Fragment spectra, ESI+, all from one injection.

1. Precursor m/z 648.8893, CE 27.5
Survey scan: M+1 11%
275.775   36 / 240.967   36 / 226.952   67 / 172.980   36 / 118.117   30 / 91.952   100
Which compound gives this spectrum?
Likely inorganic or metal-containing ion. It comes off at 36.7 min.

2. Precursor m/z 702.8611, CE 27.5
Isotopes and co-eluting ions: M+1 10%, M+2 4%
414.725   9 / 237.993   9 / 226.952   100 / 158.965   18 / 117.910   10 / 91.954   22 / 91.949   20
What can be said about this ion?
Likely salt cluster ion: C10H10O20Na11+. It comes off at 36.7 min.

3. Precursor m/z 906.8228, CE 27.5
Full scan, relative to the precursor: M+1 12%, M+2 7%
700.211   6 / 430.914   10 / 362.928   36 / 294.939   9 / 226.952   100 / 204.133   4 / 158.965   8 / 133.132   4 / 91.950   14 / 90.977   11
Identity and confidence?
Likely salt cluster ion: C13H13O26Na14+. It comes off at 36.7 min.

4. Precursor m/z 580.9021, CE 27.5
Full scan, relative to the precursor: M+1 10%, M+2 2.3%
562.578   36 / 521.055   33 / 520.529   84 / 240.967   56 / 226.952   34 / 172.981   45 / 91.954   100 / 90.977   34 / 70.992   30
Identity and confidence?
Likely inorganic or metal-containing ion. It comes off at 36.7 min.

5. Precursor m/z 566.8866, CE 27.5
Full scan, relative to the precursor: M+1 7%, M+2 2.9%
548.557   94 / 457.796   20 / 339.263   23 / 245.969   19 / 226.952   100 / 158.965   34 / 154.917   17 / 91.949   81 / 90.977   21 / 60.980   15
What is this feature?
Likely inorganic or metal-containing ion. It comes off at 36.7 min.

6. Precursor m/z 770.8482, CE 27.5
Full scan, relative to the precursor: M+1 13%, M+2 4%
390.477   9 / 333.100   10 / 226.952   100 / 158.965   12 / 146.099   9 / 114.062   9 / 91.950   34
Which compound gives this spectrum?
Likely salt cluster ion: C11H7O18F6Na10+. It comes off at 36.8 min.

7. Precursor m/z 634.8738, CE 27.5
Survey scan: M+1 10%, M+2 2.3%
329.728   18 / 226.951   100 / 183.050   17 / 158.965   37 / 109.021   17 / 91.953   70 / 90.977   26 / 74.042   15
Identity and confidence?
Likely inorganic or metal-containing ion. It comes off at 36.7 min.

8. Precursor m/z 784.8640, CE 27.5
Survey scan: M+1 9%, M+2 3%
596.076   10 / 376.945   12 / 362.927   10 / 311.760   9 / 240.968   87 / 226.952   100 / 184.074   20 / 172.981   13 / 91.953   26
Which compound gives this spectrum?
Likely salt cluster ion: C12H13O22Na12+. It comes off at 36.7 min.

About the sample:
Instrument: Thermo Q Exactive Orbitrap
Run type: pooled QC
Sample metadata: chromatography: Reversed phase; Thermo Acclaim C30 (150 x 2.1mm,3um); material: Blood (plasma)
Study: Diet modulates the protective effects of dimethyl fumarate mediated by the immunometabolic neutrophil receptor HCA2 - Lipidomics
